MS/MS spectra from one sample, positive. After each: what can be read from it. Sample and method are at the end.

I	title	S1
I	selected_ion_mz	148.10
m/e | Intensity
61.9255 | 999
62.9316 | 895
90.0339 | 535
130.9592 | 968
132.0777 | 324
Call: Reads as inorganic or metal-containing ion. This scan alone may not settle the call. Eluted at 12.1 min.

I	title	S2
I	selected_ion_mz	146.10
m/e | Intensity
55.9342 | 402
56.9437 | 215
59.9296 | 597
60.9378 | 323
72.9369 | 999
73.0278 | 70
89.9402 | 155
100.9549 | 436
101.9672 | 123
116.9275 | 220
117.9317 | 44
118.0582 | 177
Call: Reads as inorganic or metal-containing ion. Eluted at 12.1 min.

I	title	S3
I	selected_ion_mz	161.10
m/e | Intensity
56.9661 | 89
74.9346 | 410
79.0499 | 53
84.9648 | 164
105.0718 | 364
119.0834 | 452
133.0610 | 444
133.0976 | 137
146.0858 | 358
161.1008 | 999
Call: Reads as inorganic or metal-containing ion. This scan alone may not settle the call. Eluted at 12.1 min.

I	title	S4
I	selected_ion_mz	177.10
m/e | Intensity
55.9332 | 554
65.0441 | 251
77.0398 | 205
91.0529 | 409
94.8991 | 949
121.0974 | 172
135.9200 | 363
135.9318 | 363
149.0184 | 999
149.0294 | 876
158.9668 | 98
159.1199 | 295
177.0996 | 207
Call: Reads as inorganic or metal-containing ion. This scan alone may not settle the call. Eluted at 12.1 min.

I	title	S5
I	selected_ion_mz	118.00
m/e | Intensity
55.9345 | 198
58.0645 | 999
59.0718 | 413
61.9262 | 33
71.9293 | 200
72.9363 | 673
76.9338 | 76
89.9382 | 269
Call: Reads as inorganic or metal-containing ion. Eluted at 12.1 min.

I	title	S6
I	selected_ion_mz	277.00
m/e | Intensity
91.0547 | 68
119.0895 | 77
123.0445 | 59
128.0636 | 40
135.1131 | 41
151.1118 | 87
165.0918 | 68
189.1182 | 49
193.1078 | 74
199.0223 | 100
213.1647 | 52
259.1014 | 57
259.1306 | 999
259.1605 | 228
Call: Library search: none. No confident formula. Low-mass fragments fit 123.0445 C7H7O2+. Eluted at 12.1 min.

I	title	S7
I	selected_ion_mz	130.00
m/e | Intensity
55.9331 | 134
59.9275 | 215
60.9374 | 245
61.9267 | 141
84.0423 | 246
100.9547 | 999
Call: Reads as inorganic or metal-containing ion. Eluted at 12.1 min.

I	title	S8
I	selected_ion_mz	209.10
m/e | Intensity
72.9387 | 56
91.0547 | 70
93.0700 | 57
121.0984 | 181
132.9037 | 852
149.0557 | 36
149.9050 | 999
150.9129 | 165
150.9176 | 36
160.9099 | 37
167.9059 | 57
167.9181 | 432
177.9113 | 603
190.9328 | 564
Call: Reads as inorganic or metal-containing ion. Eluted at 12.1 min.

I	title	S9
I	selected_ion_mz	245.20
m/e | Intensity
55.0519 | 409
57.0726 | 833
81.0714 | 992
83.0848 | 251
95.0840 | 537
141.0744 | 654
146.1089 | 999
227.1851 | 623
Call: Reads as inorganic or metal-containing ion. This scan alone may not settle the call. Eluted at 12.1 min.

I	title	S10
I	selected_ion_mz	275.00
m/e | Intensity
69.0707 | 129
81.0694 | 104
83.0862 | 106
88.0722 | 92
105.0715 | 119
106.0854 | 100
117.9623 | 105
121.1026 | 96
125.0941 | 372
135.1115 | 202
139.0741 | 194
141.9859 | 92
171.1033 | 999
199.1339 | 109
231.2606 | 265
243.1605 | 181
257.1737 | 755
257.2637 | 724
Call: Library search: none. No confident formula. Eluted at 12.1 min.

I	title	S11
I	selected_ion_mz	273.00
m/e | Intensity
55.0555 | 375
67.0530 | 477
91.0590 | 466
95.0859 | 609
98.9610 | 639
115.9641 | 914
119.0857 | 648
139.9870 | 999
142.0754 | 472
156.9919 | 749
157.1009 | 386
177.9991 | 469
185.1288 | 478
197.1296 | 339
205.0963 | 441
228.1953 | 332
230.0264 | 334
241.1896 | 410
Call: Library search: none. No confident formula. Eluted at 12.1 min.

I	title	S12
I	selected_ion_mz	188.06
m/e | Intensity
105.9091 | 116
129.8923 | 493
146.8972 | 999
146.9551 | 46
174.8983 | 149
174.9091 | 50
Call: Reads as inorganic or metal-containing ion. Eluted at 12.1 min.

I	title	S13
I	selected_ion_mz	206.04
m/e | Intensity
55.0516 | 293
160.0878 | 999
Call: Reads as inorganic or metal-containing ion. This scan alone may not settle the call. Eluted at 12.1 min.

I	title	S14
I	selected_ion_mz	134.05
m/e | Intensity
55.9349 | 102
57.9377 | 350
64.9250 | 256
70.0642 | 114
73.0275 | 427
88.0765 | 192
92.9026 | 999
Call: Reads as inorganic or metal-containing ion. This scan alone may not settle the call. Eluted at 12.1 min.

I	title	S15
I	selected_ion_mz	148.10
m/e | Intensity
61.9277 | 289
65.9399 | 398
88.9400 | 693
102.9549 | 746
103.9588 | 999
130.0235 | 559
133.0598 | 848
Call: Reads as inorganic or metal-containing ion. This scan alone may not settle the call. Eluted at 12.1 min.

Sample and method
Sample origin: Mus musculus
Instrument: ABI Sciex 5600 TripleTOF
Treatment: none (chow diet)
Genotype: Ahr knockout (Ahr-/-)
Material: serum
Sample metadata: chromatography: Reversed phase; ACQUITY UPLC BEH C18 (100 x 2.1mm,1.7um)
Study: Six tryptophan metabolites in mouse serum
